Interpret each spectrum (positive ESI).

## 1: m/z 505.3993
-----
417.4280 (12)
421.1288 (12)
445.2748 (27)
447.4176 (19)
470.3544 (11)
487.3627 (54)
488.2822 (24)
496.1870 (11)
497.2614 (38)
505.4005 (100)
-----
Ion formula probably C30H53N2O4+. A better scan would help confirm this. Observed at 1442 s.

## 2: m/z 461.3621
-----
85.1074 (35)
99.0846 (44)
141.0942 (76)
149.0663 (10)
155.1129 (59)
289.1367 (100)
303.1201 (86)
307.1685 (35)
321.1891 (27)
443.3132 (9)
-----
Ion formula probably C29H49O4+. A better scan would help confirm this. Much of the strong signal is not assigned to this ion. Observed at 1448 s.

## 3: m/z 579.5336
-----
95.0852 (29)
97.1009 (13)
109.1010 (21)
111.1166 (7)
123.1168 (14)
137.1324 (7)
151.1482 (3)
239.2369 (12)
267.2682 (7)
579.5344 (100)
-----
Ion formula probably C37H71O4+. Observed at 1449 s.
Peak assignments: m/z 579.5344 C37H71O4+ (precursor) | m/z 267.2682 C18H35O+ | m/z 239.2369 C16H31O+ | m/z 151.1482 C11H19+ | m/z 137.1324 C10H17+ | m/z 123.1168 C9H15+ | m/z 111.1166 C8H15+ | m/z 109.1010 C8H13+ | m/z 97.1009 C7H13+ | m/z 95.0852 C7H11+

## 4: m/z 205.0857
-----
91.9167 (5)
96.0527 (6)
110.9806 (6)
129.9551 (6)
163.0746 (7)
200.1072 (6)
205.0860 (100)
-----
Ion formula probably C12H13O3+. A better scan would help confirm this. Observed at 1456 s.

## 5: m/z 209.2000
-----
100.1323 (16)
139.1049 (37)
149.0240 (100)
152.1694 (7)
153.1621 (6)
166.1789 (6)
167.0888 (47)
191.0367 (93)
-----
Ion formula probably C13H25N2+. A better scan would help confirm this. Much of the strong signal is not assigned to this ion. Observed at 1457 s.

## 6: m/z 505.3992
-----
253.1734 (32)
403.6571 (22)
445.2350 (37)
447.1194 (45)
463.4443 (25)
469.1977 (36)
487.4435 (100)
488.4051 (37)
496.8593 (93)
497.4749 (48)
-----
Ion formula probably C30H53N2O4+. A better scan would help confirm this. Observed at 1463 s.

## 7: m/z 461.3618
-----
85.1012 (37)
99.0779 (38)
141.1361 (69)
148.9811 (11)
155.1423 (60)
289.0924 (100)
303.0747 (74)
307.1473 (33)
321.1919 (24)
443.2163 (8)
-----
Ion formula C29H49O4+; adduct and structure open. A better scan would help confirm this. Much of the strong signal is not assigned to this ion. Observed at 1471 s.

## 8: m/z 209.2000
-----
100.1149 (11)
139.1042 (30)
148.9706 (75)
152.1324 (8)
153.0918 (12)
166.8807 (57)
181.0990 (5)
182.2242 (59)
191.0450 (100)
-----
Ion formula C13H25N2+; adduct and structure open. A better scan would help confirm this. Much of the strong signal is not assigned to this ion. Observed at 1477 s.

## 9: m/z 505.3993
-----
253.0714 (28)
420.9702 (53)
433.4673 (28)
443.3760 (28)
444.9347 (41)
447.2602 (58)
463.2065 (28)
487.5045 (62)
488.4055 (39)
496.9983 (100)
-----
Ion formula probably C30H53N2O4+. A better scan would help confirm this. Observed at 1485 s.

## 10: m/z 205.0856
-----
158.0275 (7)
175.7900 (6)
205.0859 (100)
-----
Ion formula probably C12H13O3+. A better scan would help confirm this. Observed at 1497 s.

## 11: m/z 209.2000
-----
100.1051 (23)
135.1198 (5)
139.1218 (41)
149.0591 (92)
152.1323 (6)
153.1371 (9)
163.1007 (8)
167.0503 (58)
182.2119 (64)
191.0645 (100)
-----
Ion formula probably C13H25N2+. A better scan would help confirm this. Much of the strong signal is not assigned to this ion. Observed at 1498 s.

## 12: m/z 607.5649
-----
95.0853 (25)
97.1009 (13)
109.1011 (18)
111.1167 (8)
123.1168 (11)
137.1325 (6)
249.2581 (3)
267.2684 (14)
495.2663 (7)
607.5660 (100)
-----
Ion formula C39H75O4+; adduct and structure open. Observed at 1499 s.
Peak assignments: m/z 607.5660 C39H75O4+ (precursor) | m/z 267.2684 C18H35O+ | m/z 249.2581 C18H33+ | m/z 137.1325 C10H17+ | m/z 123.1168 C9H15+ | m/z 111.1167 C8H15+ | m/z 109.1011 C8H13+ | m/z 97.1009 C7H13+ | m/z 95.0853 C7H11+

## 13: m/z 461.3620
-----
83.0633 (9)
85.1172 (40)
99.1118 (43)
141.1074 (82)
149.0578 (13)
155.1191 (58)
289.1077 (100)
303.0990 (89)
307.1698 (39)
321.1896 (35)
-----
Ion formula C29H49O4+; adduct and structure open. A better scan would help confirm this. Much of the strong signal is not assigned to this ion. Observed at 1503 s.

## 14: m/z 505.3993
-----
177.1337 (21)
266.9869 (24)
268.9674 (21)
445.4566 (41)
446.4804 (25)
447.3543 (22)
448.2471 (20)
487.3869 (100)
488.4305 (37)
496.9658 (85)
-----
Ion formula probably C30H53N2O4+. Observed at 1506 s.

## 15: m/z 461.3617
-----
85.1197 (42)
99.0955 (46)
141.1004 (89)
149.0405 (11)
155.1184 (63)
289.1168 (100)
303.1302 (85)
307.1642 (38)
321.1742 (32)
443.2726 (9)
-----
Ion formula C29H49O4+; adduct and structure open. A better scan would help confirm this. Much of the strong signal is not assigned to this ion. Observed at 1524 s.

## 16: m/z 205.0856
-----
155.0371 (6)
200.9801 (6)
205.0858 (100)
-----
Ion formula probably C12H13O3+. A better scan would help confirm this. Observed at 1529 s.

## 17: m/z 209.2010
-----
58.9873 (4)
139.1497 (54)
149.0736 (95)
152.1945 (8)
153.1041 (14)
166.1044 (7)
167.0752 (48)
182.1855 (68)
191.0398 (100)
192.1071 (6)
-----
Ion formula C13H25N2+; adduct and structure open. A better scan would help confirm this. Much of the strong signal is not assigned to this ion. Observed at 1530 s.

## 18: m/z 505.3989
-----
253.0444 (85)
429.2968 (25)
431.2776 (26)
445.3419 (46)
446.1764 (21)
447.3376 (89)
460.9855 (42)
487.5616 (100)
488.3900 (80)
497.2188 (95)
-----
Ion formula probably C30H53N2O4+. A better scan would help confirm this. Observed at 1538 s.

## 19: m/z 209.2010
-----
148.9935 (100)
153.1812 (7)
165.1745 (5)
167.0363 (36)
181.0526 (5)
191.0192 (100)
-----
Ion formula C13H25N2+; adduct and structure open. A better scan would help confirm this. Much of the strong signal is not assigned to this ion. Observed at 1552 s.

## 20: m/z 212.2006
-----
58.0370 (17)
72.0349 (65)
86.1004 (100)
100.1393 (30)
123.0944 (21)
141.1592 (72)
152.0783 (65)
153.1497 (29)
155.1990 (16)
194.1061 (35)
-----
Ion formula probably C13H26NO+. Much of the strong signal is not assigned to this ion. Observed at 1554 s.

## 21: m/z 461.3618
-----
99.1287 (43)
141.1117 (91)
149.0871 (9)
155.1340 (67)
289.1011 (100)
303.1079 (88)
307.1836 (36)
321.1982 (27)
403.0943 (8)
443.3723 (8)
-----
Ion formula probably C29H49O4+. A better scan would help confirm this. Much of the strong signal is not assigned to this ion. Observed at 1557 s.

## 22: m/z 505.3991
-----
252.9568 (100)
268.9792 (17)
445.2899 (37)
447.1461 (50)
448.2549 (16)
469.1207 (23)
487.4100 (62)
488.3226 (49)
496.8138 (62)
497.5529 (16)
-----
Ion formula probably C30H53N2O4+. A better scan would help confirm this. Much of the strong signal is not assigned to this ion. Observed at 1571 s.

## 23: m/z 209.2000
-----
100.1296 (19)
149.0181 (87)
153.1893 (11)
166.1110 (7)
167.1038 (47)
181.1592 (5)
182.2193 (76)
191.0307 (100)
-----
Ion formula C13H25N2+; adduct and structure open. A better scan would help confirm this. Much of the strong signal is not assigned to this ion. Observed at 1573 s.

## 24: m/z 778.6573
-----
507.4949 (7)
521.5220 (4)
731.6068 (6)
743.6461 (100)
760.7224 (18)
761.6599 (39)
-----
Tentatively the lipid HexCer 41:2;O2 (C47H89NO8, [M+H-H2O]+). A better scan would help confirm this. Observed at 1586 s.

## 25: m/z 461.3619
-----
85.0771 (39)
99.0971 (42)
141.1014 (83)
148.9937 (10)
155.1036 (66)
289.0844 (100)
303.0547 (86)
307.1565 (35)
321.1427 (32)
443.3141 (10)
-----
Ion formula probably C29H49O4+. A better scan would help confirm this. Much of the strong signal is not assigned to this ion. Observed at 1589 s.

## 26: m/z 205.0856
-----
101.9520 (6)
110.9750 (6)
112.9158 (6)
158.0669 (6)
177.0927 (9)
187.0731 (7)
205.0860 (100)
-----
Ion formula probably C12H13O3+. A better scan would help confirm this. Observed at 1604 s.

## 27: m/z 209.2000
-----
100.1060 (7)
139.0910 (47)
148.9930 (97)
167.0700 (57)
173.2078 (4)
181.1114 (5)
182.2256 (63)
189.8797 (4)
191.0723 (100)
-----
Ion formula probably C13H25N2+. A better scan would help confirm this. Much of the strong signal is not assigned to this ion. Observed at 1605 s.

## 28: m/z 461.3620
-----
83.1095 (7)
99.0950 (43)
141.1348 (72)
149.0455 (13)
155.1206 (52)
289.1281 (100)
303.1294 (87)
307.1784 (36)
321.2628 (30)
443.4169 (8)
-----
Ion formula probably C29H49O4+. A better scan would help confirm this. Much of the strong signal is not assigned to this ion. Observed at 1610 s.

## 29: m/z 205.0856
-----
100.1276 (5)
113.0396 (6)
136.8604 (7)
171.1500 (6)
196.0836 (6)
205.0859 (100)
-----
Ion formula probably C12H13O3+. A better scan would help confirm this. Observed at 1624 s.

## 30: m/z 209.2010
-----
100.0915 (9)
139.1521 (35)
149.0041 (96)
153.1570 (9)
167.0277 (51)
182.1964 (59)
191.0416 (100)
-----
Ion formula C13H25N2+; adduct and structure open. A better scan would help confirm this. Much of the strong signal is not assigned to this ion. Observed at 1626 s.

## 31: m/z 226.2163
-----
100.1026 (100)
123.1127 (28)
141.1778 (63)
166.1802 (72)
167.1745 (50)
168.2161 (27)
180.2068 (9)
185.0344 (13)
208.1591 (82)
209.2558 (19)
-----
Ion formula probably C14H28NO+. A better scan would help confirm this. Much of the strong signal is not assigned to this ion. Observed at 1628 s.

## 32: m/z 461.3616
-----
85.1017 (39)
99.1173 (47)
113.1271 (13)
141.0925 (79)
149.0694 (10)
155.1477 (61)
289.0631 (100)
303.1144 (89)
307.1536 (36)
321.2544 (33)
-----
Low-mass fragments fit 141.0925 C8H13O2+, 99.1173 C7H15+, 85.1017 C6H13+. Observed at 1641 s.

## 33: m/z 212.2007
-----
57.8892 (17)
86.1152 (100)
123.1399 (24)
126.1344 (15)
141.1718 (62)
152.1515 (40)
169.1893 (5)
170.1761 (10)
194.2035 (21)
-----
Ion formula probably C13H26NO+. Much of the strong signal is not assigned to this ion. Observed at 1653 s.

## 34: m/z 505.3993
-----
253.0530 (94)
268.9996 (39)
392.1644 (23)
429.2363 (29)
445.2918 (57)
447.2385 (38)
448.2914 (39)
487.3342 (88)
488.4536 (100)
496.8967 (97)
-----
Ion formula probably C30H53N2O4+. A better scan would help confirm this. Observed at 1655 s.

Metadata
MS platform: LTQ Velos ETD
Run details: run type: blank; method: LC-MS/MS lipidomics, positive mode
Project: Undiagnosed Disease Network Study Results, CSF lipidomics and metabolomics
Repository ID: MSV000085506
